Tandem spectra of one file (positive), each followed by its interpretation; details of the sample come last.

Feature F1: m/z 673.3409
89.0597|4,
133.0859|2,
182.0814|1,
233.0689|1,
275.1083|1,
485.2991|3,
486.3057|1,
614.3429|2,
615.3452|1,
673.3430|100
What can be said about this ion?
Ion formula C28H58KO15+; adduct and structure open. Another ion of the same compound would help confirm this. Observed at 3.1 min.

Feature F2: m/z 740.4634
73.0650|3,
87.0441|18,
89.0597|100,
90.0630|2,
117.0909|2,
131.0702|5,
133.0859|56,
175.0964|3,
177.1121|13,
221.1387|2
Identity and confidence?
[M+NH4]+ of C32H66O17, probably HO-PEG16-OH, OCCOCCOCCOCCOCCOCCOCCOCCOCCOCCOCCOCCOCCOCCOCCOCCO. Class: Organooxygen compounds. (p = 0.84). Observed at 3.3 min.
Ranked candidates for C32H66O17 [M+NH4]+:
  HO-PEG16-OH, OCCOCCOCCOCCOCCOCCOCCOCCOCCOCCOCCOCCOCCOCCOCCOCCO, p=0.84
  something else, p=0.16
Assigned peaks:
  87.0441 C4H7O2+
  89.0597 C4H9O2+ (piece *CCOCCO)
  131.0702 C6H11O3+
  177.1121 C8H17O4+ (piece *CCOCCOCCOCCO)

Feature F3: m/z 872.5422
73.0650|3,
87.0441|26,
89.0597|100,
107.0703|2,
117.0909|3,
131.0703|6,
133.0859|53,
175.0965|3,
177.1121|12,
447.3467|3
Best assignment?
[M+NH4]+ of C38H78O20, probably OCCOCCOCCOCCOCCOCCOCCOCCOCCOCCOCCOCCOCCOCCOCCOCCOCCOCCOCCO. (p = 0.73). Observed at 3.5 min.
Ranked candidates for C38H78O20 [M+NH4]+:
  OCCOCCOCCOCCOCCOCCOCCOCCOCCOCCOCCOCCOCCOCCOCCOCCOCCOCCOCCO, p=0.73
  something else, p=0.27
Assigned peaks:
  87.0441 C4H7O2+
  89.0597 C4H9O2+ (piece *CCOCCO)
  131.0703 C6H11O3+
  177.1121 C8H17O4+ (piece *CCOCCOCCOCCO)

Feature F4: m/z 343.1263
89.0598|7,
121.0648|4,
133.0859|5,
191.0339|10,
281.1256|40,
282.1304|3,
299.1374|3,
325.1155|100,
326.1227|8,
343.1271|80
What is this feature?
Ion formula probably C16H20N2NaO5+. Another ion of the same compound would help confirm this. (p = 0.89). Observed at 3.4 min.
Assigned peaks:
  89.0598 C4H9O2+
  191.0339 C10H7O4+
  281.1256 C15H18N2NaO2+ (CH2O3 lost)
  325.1155 C16H18N2NaO4+ (H2O lost)
  343.1271 C16H20N2NaO5+ (precursor)

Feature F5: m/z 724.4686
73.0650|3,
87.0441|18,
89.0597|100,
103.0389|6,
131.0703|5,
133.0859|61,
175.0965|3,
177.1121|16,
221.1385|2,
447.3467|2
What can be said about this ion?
Ion formula probably C32H70NO16+. (p = 0.59). Observed at 3.2 min.
Ranked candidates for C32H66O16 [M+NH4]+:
  OCCOCCOCCOCCOCCOCCOCCOCCCCOCCOCCOCCOCCOCCOCCOCCO (in silico), p=0.11
  CCOCCOCCOCCOCCOCCOCCOCCOCCOCCOCCOCCOCCOCCOCCOCCO, p=0.04
  something else, p=0.85
Assigned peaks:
  87.0441 C4H7O2+
  89.0597 C4H9O2+
  103.0389 C4H7O3+
  131.0703 C6H11O3+
  177.1121 C8H17O4+

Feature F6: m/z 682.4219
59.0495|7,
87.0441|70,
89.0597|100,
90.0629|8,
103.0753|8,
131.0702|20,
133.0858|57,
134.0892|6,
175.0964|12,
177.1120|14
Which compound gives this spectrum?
Ion C29H64NO16+, likely [M+NH4]+ of C29H60O16; structure open. (p = 0.76). Observed at 3.2 min.
Assigned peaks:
  59.0495 C3H7O+
  87.0441 C4H7O2+
  89.0597 C4H9O2+
  103.0753 C5H11O2+
  131.0702 C6H11O3+
  175.0964 C8H15O4+
  177.1120 C8H17O4+

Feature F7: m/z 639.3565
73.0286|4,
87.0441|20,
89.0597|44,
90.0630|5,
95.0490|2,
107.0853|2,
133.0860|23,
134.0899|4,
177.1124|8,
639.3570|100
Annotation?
Ion C28H56NaO14+, likely [M+Na]+ of C28H56O14; structure open. Another ion of the same compound would help confirm this. (p = 0.86). Observed at 3.5 min.
Assigned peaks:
  73.0286 C3H5O2+
  87.0441 C4H7O2+
  89.0597 C4H9O2+
  95.0490 C6H7O+
  107.0853 C8H11+
  177.1124 C8H17O4+
  639.3570 C28H56NaO14+ (precursor)

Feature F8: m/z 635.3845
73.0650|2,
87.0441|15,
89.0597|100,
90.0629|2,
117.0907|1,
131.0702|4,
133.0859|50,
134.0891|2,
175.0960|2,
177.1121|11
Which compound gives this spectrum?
[M+H]+ of C28H58O15, probably HO-PEG14-OH, OCCOCCOCCOCCOCCOCCOCCOCCOCCOCCOCCOCCOCCOCCO. (p = 0.83). Observed at 3.1 min.
Ranked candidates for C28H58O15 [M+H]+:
  HO-PEG14-OH, OCCOCCOCCOCCOCCOCCOCCOCCOCCOCCOCCOCCOCCOCCO, p=0.83
  something else, p=0.17
Assigned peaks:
  87.0441 C4H7O2+
  89.0597 C4H9O2+ (piece *CCOCCO)
  177.1121 C8H17O4+ (piece *CCOCCOCCOCCO)

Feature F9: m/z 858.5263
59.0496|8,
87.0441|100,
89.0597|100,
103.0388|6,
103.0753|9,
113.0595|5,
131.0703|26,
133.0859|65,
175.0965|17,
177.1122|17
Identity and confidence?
Ion formula probably C37H80NO20+. (p = 0.69). Observed at 3.5 min.
Assigned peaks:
  59.0496 C3H7O+
  87.0441 C4H7O2+
  89.0597 C4H9O2+
  103.0388 C4H7O3+
  103.0753 C5H11O2+
  113.0595 C6H9O2+
  131.0703 C6H11O3+
  175.0965 C8H15O4+
  177.1122 C8H17O4+

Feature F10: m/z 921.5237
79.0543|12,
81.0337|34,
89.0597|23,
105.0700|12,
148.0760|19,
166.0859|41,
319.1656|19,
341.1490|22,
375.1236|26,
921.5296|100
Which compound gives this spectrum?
Low-mass fragments fit 105.0700 C8H9+, 89.0597 C4H9O2+, 81.0337 C5H5O+, 79.0543 C6H7+. Commonly read as 89.0597 (polyethylene glycol unit), though other structures fit. Observed at 3.5 min.

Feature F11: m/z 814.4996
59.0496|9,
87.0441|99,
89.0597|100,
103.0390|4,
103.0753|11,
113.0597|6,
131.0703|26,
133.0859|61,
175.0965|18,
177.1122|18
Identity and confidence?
Ion C35H76NO19+, likely [M+NH4]+ of C35H72O19; structure open. A better scan would help confirm this. (p = 0.83). Observed at 3.4 min.
Ranked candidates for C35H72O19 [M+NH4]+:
  OCCOCCOCCOCCOCCOCCOCCOCCOCCOCCOCCOCCOCCOCCOCCOCCOCC(O)CO (in silico), p=0.06
  OCCOCCOCCOCCOCC(COCCOCCOCCO)(COCCOCCOCCOCCO)COCCOCCOCCOCCO, p=0.04
  something else, p=0.90
Assigned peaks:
  59.0496 C3H7O+
  87.0441 C4H7O2+
  89.0597 C4H9O2+
  103.0390 C4H7O3+
  103.0753 C5H11O2+
  113.0597 C6H9O2+
  131.0703 C6H11O3+
  175.0965 C8H15O4+
  177.1122 C8H17O4+

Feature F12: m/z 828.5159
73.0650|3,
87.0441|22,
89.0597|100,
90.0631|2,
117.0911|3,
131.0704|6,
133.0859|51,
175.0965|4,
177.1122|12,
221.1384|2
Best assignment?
[M+NH4]+ of C36H74O19, probably OCCOCCOCCOCCOCCOCCOCCOCCOCCOCCOCCOCCOCCOCCOCCOCCOCCOCCO. (p = 0.70). Observed at 3.4 min.
Ranked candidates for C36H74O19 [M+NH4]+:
  OCCOCCOCCOCCOCCOCCOCCOCCOCCOCCOCCOCCOCCOCCOCCOCCOCCOCCO, p=0.70
  something else, p=0.30
Assigned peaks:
  87.0441 C4H7O2+
  89.0597 C4H9O2+ (piece *CCOCCO)
  131.0704 C6H11O3+
  177.1122 C8H17O4+ (piece *CCOCCOCCOCCO)

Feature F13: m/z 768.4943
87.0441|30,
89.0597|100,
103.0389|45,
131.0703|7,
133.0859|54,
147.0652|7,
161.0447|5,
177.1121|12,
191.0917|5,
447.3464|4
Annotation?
Ion C34H74NO17+, likely [M+NH4]+ of C34H70O17; structure open. Class: Organooxygen compounds. A better scan would help confirm this. (p = 0.84). Observed at 3.3 min.
Assigned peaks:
  87.0441 C4H7O2+
  89.0597 C4H9O2+
  103.0389 C4H7O3+
  131.0703 C6H11O3+
  147.0652 C6H11O4+
  161.0447 C6H9O5+
  177.1121 C8H17O4+
  191.0917 C8H15O5+

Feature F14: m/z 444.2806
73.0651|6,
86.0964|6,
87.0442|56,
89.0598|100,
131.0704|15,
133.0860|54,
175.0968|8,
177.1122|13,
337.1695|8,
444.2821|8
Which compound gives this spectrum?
Ion C19H42NO10+, likely [M+NH4]+ of C19H38O10; structure open. (p = 0.90). Observed at 3.1 min.
Ranked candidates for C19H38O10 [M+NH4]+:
  COCCOCCOCCOCCOCCOCCOCCOCCC(=O)OC, p=0.14
  OCCOCCOCCOCCOCCOCCOCCOCCOCC1CO1, p=0.05
  something else, p=0.81
Assigned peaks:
  73.0651 C4H9O+
  87.0442 C4H7O2+
  89.0598 C4H9O2+
  131.0704 C6H11O3+
  175.0968 C8H15O4+
  177.1122 C8H17O4+
  444.2821 C19H42NO10+ (precursor)

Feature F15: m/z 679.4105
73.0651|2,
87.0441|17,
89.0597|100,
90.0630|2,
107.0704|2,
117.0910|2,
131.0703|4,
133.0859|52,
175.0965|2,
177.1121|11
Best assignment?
[M+H]+ of C30H62O16, probably HO-PEG15-OH, OCCOCCOCCOCCOCCOCCOCCOCCOCCOCCOCCOCCOCCOCCOCCO. Class: Organooxygen compounds. (p = 0.86). Observed at 3.2 min.
Ranked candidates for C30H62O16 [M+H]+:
  HO-PEG15-OH, OCCOCCOCCOCCOCCOCCOCCOCCOCCOCCOCCOCCOCCOCCOCCO, p=0.86
  something else, p=0.14
Assigned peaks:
  87.0441 C4H7O2+
  89.0597 C4H9O2+ (piece *CCOCCO)
  131.0703 C6H11O3+
  177.1121 C8H17O4+ (piece *CCOCCOCCOCCO)

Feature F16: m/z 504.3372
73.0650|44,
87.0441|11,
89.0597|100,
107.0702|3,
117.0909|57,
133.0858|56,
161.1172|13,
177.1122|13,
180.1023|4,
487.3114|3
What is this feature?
Tentatively CCOCCOCCOCCOCCOCCOCCOCCOCCOCCOCCO (C22H46O11, [M+NH4]+). Class: Organooxygen compounds. (p = 0.61). Observed at 3.3 min.
Ranked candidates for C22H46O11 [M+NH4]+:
  CCOCCOCCOCCOCCOCCOCCOCCOCCOCCOCCO, p=0.61
  something else, p=0.39
Assigned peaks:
  73.0650 C4H9O+
  87.0441 C4H7O2+
  89.0597 C4H9O2+
  117.0909 C6H13O2+
  161.1172 C8H17O3+
  177.1122 C8H17O4+

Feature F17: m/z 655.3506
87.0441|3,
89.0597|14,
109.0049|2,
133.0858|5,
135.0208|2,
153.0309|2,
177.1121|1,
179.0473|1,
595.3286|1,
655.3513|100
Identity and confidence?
Ion formula probably C28H56NaO15+. Another ion of the same compound would help confirm this. (p = 0.69). Observed at 3.4 min.
Assigned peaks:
  87.0441 C4H7O2+
  89.0597 C4H9O2+
  177.1121 C8H17O4+
  595.3286 C26H52NaO13+ (C2H4O2 lost)
  655.3513 C28H56NaO15+ (precursor)

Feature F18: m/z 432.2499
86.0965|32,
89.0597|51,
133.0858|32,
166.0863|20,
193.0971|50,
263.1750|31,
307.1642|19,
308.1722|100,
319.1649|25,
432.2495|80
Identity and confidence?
Tentative formulas, best first: C23H34N3O5+ 0.52. The first would be C23H33N3O5 as [M+H]+. If C23H34N3O5+: main product ions: 319.1649 C17H23N2O4+, 307.1642 C16H23N2O4+, 263.1750 C15H23N2O2+, 193.0971 C10H13N2O2+, 166.0863 C9H12NO2+, 86.0965 C5H12N+. Observed at 3.5 min.

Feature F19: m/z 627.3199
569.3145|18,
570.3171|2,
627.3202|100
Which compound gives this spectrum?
Ion formula probably C26H52NaO15+. A better scan would help confirm this. (p = 0.70). Observed at 3.1 min.

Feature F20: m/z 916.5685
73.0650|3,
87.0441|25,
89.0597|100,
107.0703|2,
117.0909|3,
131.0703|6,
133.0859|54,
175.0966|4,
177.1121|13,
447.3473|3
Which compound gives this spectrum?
[M+NH4]+ of C40H82O21, probably OCCOCCOCCOCCOCCOCCOCCOCCOCCOCCOCCOCCOCCOCCOCCOCCOCCOCCOCCOCCO. (p = 0.77). Observed at 3.5 min.
Ranked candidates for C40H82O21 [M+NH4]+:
  OCCOCCOCCOCCOCCOCCOCCOCCOCCOCCOCCOCCOCCOCCOCCOCCOCCOCCOCCOCCO, p=0.77
  something else, p=0.23
Assigned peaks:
  87.0441 C4H7O2+
  89.0597 C4H9O2+ (piece *CCOCCO)
  131.0703 C6H11O3+
  177.1121 C8H17O4+ (piece *CCOCCOCCOCCO)

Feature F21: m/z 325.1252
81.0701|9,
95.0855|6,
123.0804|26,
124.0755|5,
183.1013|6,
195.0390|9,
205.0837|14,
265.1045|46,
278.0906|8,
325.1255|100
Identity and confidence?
Ion formula probably C14H22NaO7+. (p = 0.57). Observed at 3.6 min.
Ranked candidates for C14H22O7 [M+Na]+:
  (5,6-diacetyloxy-3,4-dimethyloxan-2-yl)methyl acetate, CC(=O)OCC1OC(OC(C)=O)C(OC(C)=O)C(C)C1C, p=0.20
  (3,4-diacetyloxy-5,6-dimethyloxan-2-yl)methyl acetate, CC(=O)OCC1OC(C)C(C)C(OC(C)=O)C1OC(C)=O, p=0.11
  (3,5-diacetyloxy-4,6-dimethyloxan-2-yl)methyl acetate, CC(=O)OCC1OC(C)C(OC(C)=O)C(C)C1OC(C)=O, p=0.04
  CC(=O)OCC1OC(C(C)C)C(OC(C)=O)C1OC(C)=O, p=0.04
  something else, p=0.61
Assigned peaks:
  81.0701 C6H9+
  95.0855 C7H11+
  123.0804 C8H11O+
  183.1013 C10H15O3+
  205.0837 C10H14NaO3+
  265.1045 C12H18NaO5+ (C2H4O2 lost)
  325.1255 C14H22NaO7+ (precursor)

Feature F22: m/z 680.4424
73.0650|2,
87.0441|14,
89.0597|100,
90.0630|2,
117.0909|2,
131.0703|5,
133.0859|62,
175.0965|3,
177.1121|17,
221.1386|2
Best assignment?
Ion C30H66NO15+, likely [M+NH4]+ of C30H62O15; structure open. Class: Organooxygen compounds. (p = 0.87). Observed at 3.1 min.
Ranked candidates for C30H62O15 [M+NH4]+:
  CCOCCOCCOCCOCCOCCOCCOCCOCCOCCOCCOCCOCCOCCOCCO, p=0.43
  OCCOCCOCCOCCOCCOCCOCCCCOCCOCCOCCOCCOCCOCCOCCO, p=0.17
  something else, p=0.40
Assigned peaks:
  87.0441 C4H7O2+
  89.0597 C4H9O2+
  131.0703 C6H11O3+
  177.1121 C8H17O4+

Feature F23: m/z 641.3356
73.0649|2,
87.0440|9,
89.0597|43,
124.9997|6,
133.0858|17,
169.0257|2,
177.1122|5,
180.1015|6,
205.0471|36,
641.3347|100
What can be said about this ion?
Low-mass fragments fit 89.0597 C4H9O2+, 87.0440 C4H7O2+. Commonly read as 89.0597 (polyethylene glycol unit), though other structures fit. Observed at 3.4 min.

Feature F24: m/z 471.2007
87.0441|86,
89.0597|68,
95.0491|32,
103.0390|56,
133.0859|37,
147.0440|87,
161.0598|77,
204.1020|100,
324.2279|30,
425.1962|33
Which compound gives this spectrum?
Ion formula probably C26H31O8+. Class: Steroids and steroid derivatives. (p = 0.89). Observed at 3.1 min.
Assigned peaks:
  87.0441 C4H7O2+
  89.0597 C4H9O2+
  95.0491 C6H7O+
  103.0390 C4H7O3+
  147.0440 C9H7O2+
  161.0598 C10H9O2+
  425.1962 C25H29O6+ (CH2O2 lost)

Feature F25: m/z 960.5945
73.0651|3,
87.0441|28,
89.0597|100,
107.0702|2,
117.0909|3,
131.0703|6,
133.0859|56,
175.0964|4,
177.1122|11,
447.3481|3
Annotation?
[M+NH4]+ of C42H86O22, probably OCCOCCOCCOCCOCCOCCOCCOCCOCCOCCOCCOCCOCCOCCOCCOCCOCCOCCOCCOCCOCCO. Class: Organooxygen compounds. (p = 0.77). Observed at 3.6 min.
Ranked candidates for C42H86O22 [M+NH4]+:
  OCCOCCOCCOCCOCCOCCOCCOCCOCCOCCOCCOCCOCCOCCOCCOCCOCCOCCOCCOCCOCCO, p=0.77
  something else, p=0.23
Assigned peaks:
  87.0441 C4H7O2+
  89.0597 C4H9O2+ (piece *CCOCCO)
  131.0703 C6H11O3+
  177.1122 C8H17O4+ (piece *CCOCCOCCOCCO)

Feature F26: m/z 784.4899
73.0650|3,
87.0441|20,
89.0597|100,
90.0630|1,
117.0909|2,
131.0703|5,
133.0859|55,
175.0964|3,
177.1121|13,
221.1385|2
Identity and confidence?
[M+NH4]+ of C34H70O18, probably HO-PEG17-OH, OCCOCCOCCOCCOCCOCCOCCOCCOCCOCCOCCOCCOCCOCCOCCOCCOCCO. Class: Organooxygen compounds. (p = 0.87). Observed at 3.3 min.
Ranked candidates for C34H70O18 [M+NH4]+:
  HO-PEG17-OH, OCCOCCOCCOCCOCCOCCOCCOCCOCCOCCOCCOCCOCCOCCOCCOCCOCCO, p=0.87
  something else, p=0.13
Assigned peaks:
  87.0441 C4H7O2+
  89.0597 C4H9O2+ (piece *CCOCCO)
  131.0703 C6H11O3+
  177.1121 C8H17O4+ (piece *CCOCCOCCOCCO)

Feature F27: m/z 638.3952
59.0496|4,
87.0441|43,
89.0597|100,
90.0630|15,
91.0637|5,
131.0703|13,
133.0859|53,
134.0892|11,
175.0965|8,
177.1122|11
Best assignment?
Ion C27H60NO15+, likely [M+NH4]+ of C27H56O15; structure open. (p = 0.72). Observed at 3.1 min.
Assigned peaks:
  59.0496 C3H7O+
  87.0441 C4H7O2+
  89.0597 C4H9O2+
  131.0703 C6H11O3+
  175.0965 C8H15O4+
  177.1122 C8H17O4+

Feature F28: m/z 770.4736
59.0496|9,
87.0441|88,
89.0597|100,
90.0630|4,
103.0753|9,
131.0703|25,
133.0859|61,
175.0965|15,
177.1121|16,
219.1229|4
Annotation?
Ion formula probably C33H72NO18+. (p = 0.62). Observed at 3.3 min.
Assigned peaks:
  59.0496 C3H7O+
  87.0441 C4H7O2+
  89.0597 C4H9O2+
  103.0753 C5H11O2+
  131.0703 C6H11O3+
  175.0965 C8H15O4+
  177.1121 C8H17O4+

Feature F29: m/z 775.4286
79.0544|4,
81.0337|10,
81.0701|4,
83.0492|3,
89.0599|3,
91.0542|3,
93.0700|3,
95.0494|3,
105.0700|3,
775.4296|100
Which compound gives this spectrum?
Low-mass fragments fit 105.0700 C8H9+, 95.0494 C6H7O+, 93.0700 C7H9+, 91.0542 C7H7+, 89.0599 C4H9O2+, 83.0492 C5H7O+, 81.0701 C6H9+, 81.0337 C5H5O+, 79.0544 C6H7+. Commonly read as 91.0542 (benzyl or tropylium), 89.0599 (polyethylene glycol unit), though other structures fit. Observed at 3.3 min.

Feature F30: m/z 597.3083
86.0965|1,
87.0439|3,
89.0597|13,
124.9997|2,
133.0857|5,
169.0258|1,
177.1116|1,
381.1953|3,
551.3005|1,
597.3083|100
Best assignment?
Ion C25H50NaO14+, likely [M+Na]+ of C25H50O14; structure open. Class: Carboxylic acids and derivatives. Another ion of the same compound would help confirm this. (p = 0.87). Observed at 3.3 min.
Assigned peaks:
  87.0439 C4H7O2+
  89.0597 C4H9O2+
  177.1116 C8H17O4+
  597.3083 C25H50NaO14+ (precursor)

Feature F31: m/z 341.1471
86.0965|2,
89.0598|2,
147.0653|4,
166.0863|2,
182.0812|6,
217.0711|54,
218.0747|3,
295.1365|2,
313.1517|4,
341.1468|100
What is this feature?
Ion formula probably C17H22N2NaO4+. A better scan would help confirm this. (p = 0.71). Observed at 3.5 min.
Assigned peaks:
  147.0653 C6H11O4+
  182.0812 C9H12NO3+
  217.0711 C10H12NNaO3+•
  313.1517 C16H22N2NaO3+ (CO lost)
  341.1468 C17H22N2NaO4+ (precursor)

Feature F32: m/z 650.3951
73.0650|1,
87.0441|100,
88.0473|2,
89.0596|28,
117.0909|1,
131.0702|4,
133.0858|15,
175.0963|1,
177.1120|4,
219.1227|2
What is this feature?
[M+NH4]+ of C28H56O15, probably CC(=O)OCCOCCOCCOCCOCCOCCOCCOCCOCCOCCOCCOCCOCCO. (p = 0.75). Observed at 3.4 min.
Ranked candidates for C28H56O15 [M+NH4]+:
  CC(=O)OCCOCCOCCOCCOCCOCCOCCOCCOCCOCCOCCOCCOCCO, p=0.75
  something else, p=0.25
Assigned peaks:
  87.0441 C4H7O2+
  89.0596 C4H9O2+
  131.0702 C6H11O3+

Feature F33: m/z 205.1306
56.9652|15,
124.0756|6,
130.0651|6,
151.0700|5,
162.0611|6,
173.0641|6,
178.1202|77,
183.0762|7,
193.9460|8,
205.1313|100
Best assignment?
Ion formula C10H18N2NaO+; adduct and structure open. A better scan would help confirm this. (p = 0.92). Observed at 3.3 min.
Assigned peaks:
  124.0756 C7H10NO+ (C3H8NNa lost)
  178.1202 C9H17NNaO+ (HCN lost)
  205.1313 C10H18N2NaO+ (precursor)

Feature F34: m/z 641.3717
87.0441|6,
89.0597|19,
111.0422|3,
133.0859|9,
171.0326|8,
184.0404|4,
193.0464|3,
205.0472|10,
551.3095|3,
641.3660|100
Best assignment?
Low-mass fragments fit 89.0597 C4H9O2+, 87.0441 C4H7O2+. Commonly read as 89.0597 (polyethylene glycol unit), though other structures fit. Observed at 3.4 min.

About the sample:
Organism or sample type: Homo sapiens
MS platform: Q Exactive
Study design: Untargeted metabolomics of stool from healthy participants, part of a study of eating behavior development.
Sample metadata: extract: ethanol-water (9:1); material: stool; clinical group: healthy; method: C18 RP-UHPLC, Q Exactive, positive mode
Project: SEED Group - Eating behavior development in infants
Keywords: Metabolomics
